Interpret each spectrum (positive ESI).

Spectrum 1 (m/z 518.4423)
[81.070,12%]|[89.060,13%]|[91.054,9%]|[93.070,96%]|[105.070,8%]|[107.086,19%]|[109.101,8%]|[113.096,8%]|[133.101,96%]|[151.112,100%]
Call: Best ion formula, uncertain: C29H60NO6+. This ion alone may not settle the call. Observed at 11.7 min.
Peak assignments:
- 81.070 C6H9+
- 91.054 C7H7+
- 93.070 C7H9+
- 105.070 C8H9+
- 107.086 C8H11+
- 109.101 C8H13+
- 113.096 C7H13O+
- 151.112 C10H15O+

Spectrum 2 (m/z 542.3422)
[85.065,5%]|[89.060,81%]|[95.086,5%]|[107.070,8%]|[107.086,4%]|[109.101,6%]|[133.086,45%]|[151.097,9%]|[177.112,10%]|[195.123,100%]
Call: Small ions: 151.097 C6H15O4+, 109.101 C8H13+, 107.070 C4H11O3+, 95.086 C7H11+, 89.060 C4H9O2+. Often a marker: 89.060 (polyethylene glycol unit); isomers are possible. No confident formula. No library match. Observed at 11.8 min.

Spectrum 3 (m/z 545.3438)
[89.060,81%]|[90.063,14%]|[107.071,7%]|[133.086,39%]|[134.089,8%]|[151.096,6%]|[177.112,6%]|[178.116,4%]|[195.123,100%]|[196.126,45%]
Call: Small ions: 151.096 C6H15O4+, 107.071 C4H11O3+, 89.060 C4H9O2+. Often a marker: 89.060 (polyethylene glycol unit); isomers are possible. No confident formula. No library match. Observed at 11.8 min.

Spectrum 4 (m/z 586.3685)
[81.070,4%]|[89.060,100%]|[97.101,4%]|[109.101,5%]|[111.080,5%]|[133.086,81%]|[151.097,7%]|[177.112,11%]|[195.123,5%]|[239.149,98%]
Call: Small ions: 151.097 C6H15O4+, 89.060 C4H9O2+. Often a marker: 89.060 (polyethylene glycol unit); isomers are possible. Formula candidates: C29H52N3O9+ 0.09. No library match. Observed at 11.8 min.

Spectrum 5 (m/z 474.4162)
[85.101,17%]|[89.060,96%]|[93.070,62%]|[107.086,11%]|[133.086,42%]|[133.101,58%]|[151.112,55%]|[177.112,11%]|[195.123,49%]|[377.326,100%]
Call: Ion C27H56NO5+, likely [M+NH4]+ of C27H52O5; structure open. Observed at 11.8 min.
Peak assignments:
- 85.101 C6H13+
- 93.070 C7H9+
- 107.086 C8H11+
- 151.112 C10H15O+
- 195.123 C8H19O5+
- 377.326 C21H45O5+ (C6H11N lost)

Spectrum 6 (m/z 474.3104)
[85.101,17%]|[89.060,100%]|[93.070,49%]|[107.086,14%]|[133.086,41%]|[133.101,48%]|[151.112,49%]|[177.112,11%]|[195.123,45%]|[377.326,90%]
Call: [M+NH4]+ of C21H44O8S; a weak lead is CCCCCCCCCCCCCOCCOCCOCCOCCOS(=O)(=O)O or something close to it. Likely class: Organic sulfuric acids and derivatives. A better scan would help confirm this. Observed at 11.8 min.
Peak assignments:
- 85.101 C6H13+
- 89.060 C4H9O2+
- 93.070 C7H9+
- 107.086 C8H11+
- 151.112 C10H15O+
- 177.112 C8H17O4+
- 195.123 C8H19O5+
- 377.326 C21H45O5+ (H3NO3S lost)
Candidates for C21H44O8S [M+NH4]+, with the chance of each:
- CCCCCCCCCCCCCOCCOCCOCCOCCOS(=O)(=O)O 0.57
- none of these 0.43

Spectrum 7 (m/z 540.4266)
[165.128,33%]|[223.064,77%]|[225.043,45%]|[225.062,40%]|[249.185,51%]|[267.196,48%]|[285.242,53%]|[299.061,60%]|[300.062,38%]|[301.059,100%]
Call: Best ion formula, uncertain: C31H58NO6+. The call may need more than this one scan. Observed at 11.8 min.
Peak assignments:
- 165.128 C11H17O+
- 249.185 C16H25O2+
- 267.196 C16H27O3+
- 285.242 C17H33O3+

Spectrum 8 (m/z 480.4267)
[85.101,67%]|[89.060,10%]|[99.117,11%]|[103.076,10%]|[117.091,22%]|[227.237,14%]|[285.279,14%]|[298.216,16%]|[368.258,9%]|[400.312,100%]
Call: Ion formula C26H58NO6+; adduct and structure open. A better scan would help confirm this. Observed at 11.9 min.

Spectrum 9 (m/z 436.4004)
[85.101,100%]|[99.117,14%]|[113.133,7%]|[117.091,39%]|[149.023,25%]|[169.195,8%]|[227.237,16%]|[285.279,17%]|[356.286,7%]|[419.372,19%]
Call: [M+NH4]+ of C24H50O5; a weak lead is 2-[2-[2-(2-hexadecoxyethoxy)ethoxy]ethoxy]ethanol, CCCCCCCCCCCCCCCCOCCOCCOCCOCCO or something close to it. Observed at 11.9 min.
Peak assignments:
- 85.101 C6H13+
- 99.117 C7H15+
- 113.133 C8H17+
- 117.091 C6H13O2+
- 169.195 C12H25+
- 227.237 C15H31O+
- 419.372 C24H51O5+ (NH3 lost)
Candidates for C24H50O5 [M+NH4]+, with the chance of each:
- 2-[2-[2-(2-hexadecoxyethoxy)ethoxy]ethoxy]ethanol, CCCCCCCCCCCCCCCCOCCOCCOCCOCCO 0.43
- CCCCCCCCCCCCOCC(C)OCC(C)OCC(C)OCC(C)O 0.08
- CCCCCCCCCCCCCCCOCC(C)OCCOCCOCCO (in silico) 0.03
- none of these 0.46

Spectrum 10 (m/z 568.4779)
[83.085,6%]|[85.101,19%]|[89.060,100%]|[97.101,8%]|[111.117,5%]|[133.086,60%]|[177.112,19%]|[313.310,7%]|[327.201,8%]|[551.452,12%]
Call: [M+NH4]+ of C30H62O8; a weak lead is CCCCCCCCCCCCCCCCOCCOCCOCCOCCOCCOCCOCCO or something close to it. Observed at 11.9 min.
Peak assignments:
- 83.085 C6H11+
- 85.101 C6H13+
- 97.101 C7H13+
- 111.117 C8H15+
- 327.201 C14H31O8+
- 551.452 C30H63O8+ (NH3 lost)
Candidates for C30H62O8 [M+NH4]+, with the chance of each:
- CCCCCCCCCCCCCCCCOCCOCCOCCOCCOCCOCCOCCO 0.69
- none of these 0.31

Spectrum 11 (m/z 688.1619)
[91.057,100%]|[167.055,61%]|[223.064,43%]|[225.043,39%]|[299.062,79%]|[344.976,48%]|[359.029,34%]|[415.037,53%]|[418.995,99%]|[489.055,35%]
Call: Reads as siloxane background ion. Observed at 11.9 min.

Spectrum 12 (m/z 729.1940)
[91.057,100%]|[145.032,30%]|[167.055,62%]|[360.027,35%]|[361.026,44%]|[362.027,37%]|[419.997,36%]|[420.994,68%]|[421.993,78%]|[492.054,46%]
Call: No confident formula. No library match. Observed at 11.9 min.

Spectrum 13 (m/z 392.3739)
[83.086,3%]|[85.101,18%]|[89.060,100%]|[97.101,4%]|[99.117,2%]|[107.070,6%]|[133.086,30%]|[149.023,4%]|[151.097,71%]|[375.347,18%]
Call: Likely 2-[2-(2-hexadecoxyethoxy)ethoxy]ethanol, CCCCCCCCCCCCCCCCOCCOCCOCCO or a close isomer (C22H46O4, [M+NH4]+). Observed at 11.9 min.
Peak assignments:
- 85.101 C6H13+
- 107.070 C4H11O3+
- 151.097 C6H15O4+
- 375.347 C22H47O4+ (NH3 lost)
Candidates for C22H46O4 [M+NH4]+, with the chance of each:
- 2-[2-(2-hexadecoxyethoxy)ethoxy]ethanol, CCCCCCCCCCCCCCCCOCCOCCOCCO 0.71
- none of these 0.29

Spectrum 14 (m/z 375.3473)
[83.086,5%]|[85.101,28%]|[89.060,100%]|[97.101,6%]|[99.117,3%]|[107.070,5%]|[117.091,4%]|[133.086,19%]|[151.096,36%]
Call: Likely 2-[2-(2-hexadecoxyethoxy)ethoxy]ethanol, CCCCCCCCCCCCCCCCOCCOCCOCCO or a close isomer (C22H46O4, [M+H]+). Likely class: Organooxygen compounds. Observed at 12.0 min.
Peak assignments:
- 83.086 C6H11+
- 85.101 C6H13+
- 97.101 C7H13+
- 107.070 C4H11O3+
- 117.091 C6H13O2+
- 151.096 C6H15O4+
Candidates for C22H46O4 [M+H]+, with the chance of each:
- 2-[2-(2-hexadecoxyethoxy)ethoxy]ethanol, CCCCCCCCCCCCCCCCOCCOCCOCCO 0.71
- none of these 0.29

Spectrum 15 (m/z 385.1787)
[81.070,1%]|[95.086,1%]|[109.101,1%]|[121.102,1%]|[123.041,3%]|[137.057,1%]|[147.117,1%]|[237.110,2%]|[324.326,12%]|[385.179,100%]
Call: Small ions: 109.101 C8H13+, 95.086 C7H11+, 81.070 C6H9+. No confident formula. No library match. Observed at 12.0 min.

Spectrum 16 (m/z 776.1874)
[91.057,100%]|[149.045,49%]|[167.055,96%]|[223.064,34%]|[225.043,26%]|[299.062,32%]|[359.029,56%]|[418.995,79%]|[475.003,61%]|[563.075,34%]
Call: Reads as siloxane background ion. Observed at 12.0 min.

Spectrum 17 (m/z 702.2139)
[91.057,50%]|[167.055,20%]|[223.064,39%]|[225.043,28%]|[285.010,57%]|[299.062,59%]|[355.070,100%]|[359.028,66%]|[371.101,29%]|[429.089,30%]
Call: Reads as siloxane background ion. Observed at 12.0 min.

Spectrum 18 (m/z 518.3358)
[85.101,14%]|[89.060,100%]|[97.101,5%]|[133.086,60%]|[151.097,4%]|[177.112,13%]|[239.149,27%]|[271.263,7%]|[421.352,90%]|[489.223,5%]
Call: [M+NH4]+ of C23H48O9S; a weak lead is CCCCCCCCCCCCCOCCOCCOCCOCCOCCOS(=O)(=O)O or something close to it. Likely class: Organic sulfuric acids and derivatives. Observed at 12.0 min.
Peak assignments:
- 85.101 C6H13+
- 89.060 C4H9O2+
- 97.101 C7H13+
- 151.097 C6H15O4+
- 177.112 C8H17O4+
- 239.149 C10H23O6+
- 271.263 C17H35O2+
- 421.352 C23H49O6+ (H3NO3S lost)
Candidates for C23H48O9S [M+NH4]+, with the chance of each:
- CCCCCCCCCCCCCOCCOCCOCCOCCOCCOS(=O)(=O)O 0.70
- none of these 0.30

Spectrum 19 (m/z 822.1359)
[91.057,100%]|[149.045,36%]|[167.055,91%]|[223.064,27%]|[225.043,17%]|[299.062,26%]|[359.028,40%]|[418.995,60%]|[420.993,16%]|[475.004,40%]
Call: Reads as siloxane background ion. Observed at 12.1 min.

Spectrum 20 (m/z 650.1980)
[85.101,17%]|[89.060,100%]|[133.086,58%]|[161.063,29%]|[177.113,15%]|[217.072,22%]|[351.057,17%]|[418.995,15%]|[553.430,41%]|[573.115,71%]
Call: Small ions: 89.060 C4H9O2+, 85.101 C6H13+. Often a marker: 89.060 (polyethylene glycol unit); isomers are possible. No confident formula. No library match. Observed at 12.1 min.

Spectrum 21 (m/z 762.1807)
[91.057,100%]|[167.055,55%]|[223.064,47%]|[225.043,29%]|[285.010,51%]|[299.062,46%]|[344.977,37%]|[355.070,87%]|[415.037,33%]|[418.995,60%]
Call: Reads as siloxane background ion. Observed at 12.1 min.

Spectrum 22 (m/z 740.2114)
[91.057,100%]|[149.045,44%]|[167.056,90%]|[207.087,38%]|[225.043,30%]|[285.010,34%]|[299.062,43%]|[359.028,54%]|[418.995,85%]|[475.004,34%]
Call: Reads as siloxane background ion. Observed at 12.1 min.

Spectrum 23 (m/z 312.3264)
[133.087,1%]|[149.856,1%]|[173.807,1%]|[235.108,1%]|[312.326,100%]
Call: Best ion formula, uncertain: C20H42NO+. Observed at 12.1 min.

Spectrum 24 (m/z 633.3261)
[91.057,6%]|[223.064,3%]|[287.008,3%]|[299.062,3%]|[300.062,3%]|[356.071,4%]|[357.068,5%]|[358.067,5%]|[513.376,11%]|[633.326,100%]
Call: No confident formula. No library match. Observed at 12.1 min.

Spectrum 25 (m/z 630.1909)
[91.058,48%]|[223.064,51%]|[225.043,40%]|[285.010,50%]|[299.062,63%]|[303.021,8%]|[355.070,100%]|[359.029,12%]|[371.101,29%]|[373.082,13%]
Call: Reads as siloxane background ion. Observed at 12.1 min.

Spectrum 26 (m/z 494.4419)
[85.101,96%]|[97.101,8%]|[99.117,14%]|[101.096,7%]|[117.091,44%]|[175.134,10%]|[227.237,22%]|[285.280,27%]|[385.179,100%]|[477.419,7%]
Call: Ion C27H60NO6+, likely [M+NH4]+ of C27H56O6; structure open. Observed at 12.1 min.
Peak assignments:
- 85.101 C6H13+
- 97.101 C7H13+
- 99.117 C7H15+
- 101.096 C6H13O+
- 117.091 C6H13O2+
- 175.134 C9H19O3+
- 227.237 C15H31O+
Candidates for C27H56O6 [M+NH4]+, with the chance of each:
- CCCCCCCCCCCCOCC(C)OCC(C)OCC(C)OCC(C)OCC(C)O (in silico) 0.20
- CCCCCCCCCCCCOC(C)COC(C)COC(C)COC(C)COC(C)CO 0.07
- none of these 0.73

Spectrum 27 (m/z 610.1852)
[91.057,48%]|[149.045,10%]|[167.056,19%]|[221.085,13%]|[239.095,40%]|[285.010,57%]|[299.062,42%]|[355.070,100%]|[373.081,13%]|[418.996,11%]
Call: Reads as siloxane background ion. Observed at 12.2 min.

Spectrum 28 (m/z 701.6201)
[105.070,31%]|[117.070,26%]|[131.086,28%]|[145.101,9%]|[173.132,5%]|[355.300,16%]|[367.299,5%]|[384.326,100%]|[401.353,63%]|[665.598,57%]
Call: [M+H]+ of C44H80N2O4; a weak lead is CCCCCCC(O)CCCCCCCCCCC(=O)NCc1cccc(CNC(=O)CCCCCCCCCCC(O)CCCCCC)c1 or something close to it. Observed at 12.2 min.
Peak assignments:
- 105.070 C8H9+
- 117.070 C9H9+
- 131.086 C10H11+
- 145.101 C11H13+
- 173.132 C13H17+
- 355.300 C25H39O+
- 367.299 C26H39O+
- 384.326 C26H42NO+
- 401.353 C26H45N2O+
- 665.598 C44H77N2O2+ (2 H2O lost)
Candidates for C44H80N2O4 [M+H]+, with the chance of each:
- CCCCCCC(O)CCCCCCCCCCC(=O)NCc1cccc(CNC(=O)CCCCCCCCCCC(O)CCCCCC)c1 0.53
- none of these 0.47

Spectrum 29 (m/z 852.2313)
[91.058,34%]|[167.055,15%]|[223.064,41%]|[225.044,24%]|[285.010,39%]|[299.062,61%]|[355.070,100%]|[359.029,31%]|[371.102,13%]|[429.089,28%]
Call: Reads as siloxane background ion. Observed at 12.2 min.

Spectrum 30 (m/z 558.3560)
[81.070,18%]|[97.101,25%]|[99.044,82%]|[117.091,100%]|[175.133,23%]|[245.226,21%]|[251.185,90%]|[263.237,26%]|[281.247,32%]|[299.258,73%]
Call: Formula candidates: C29H53NO7P+ 0.63. Top candidate: [M+H]+ of C29H52NO7P. If C29H53NO7P+: main product ions: 299.258 C18H35O3+, 281.247 C18H33O2+, 263.237 C18H31O+, 245.226 C18H29+, 175.133 C9H19O3+, 117.091 C6H13O2+, 99.044 C5H7O2+, 97.101 C7H13+, 81.070 C6H9+. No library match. Observed at 12.2 min.

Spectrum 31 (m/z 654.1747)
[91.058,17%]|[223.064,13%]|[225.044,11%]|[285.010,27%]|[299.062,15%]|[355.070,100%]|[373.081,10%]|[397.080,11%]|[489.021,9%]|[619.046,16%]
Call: Reads as siloxane background ion. Observed at 12.3 min.

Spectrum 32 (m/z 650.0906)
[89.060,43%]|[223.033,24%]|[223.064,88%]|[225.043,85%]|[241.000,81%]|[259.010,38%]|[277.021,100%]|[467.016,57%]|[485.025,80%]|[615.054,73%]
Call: Losses from the precursor: H2O + NH3 to 615.054. Small ions: 89.060 C4H9O2+. Often a marker: 89.060 (polyethylene glycol unit); isomers are possible. No confident formula. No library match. Observed at 12.3 min.

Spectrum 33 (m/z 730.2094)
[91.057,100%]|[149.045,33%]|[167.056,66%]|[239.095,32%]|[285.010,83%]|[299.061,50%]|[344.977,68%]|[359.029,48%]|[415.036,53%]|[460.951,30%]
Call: Reads as siloxane background ion. Observed at 12.3 min.

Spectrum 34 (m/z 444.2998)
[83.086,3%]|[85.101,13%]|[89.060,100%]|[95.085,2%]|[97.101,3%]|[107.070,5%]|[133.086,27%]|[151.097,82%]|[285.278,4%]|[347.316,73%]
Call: Likely 2-[2-(2-tetradecoxyethoxy)ethoxy]ethyl hydrogen sulfate, CCCCCCCCCCCCCCOCCOCCOCCOS(=O)(=O)O or a close isomer (C20H42O7S, [M+NH4]+). Observed at 12.3 min.
Peak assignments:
- 85.101 C6H13+
- 89.060 C4H9O2+
- 107.070 C4H11O3+
- 151.097 C6H15O4+
- 285.278 C18H37O2+
- 347.316 C20H43O4+ (H3NO3S lost)
Candidates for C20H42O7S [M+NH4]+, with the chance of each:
- 2-[2-(2-tetradecoxyethoxy)ethoxy]ethyl hydrogen sulfate, CCCCCCCCCCCCCCOCCOCCOCCOS(=O)(=O)O 0.71
- none of these 0.29

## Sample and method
Source given for the study: environmental samples
Acquired on: Q Exactive
Preparation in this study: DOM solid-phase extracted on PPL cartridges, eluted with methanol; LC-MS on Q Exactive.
This injection: extract: PPL solid-phase extraction, methanol; material: seawater dissolved organic matter (PPL extract); setting: water depth 900 m
Project: DOM - Patagonia Fjord
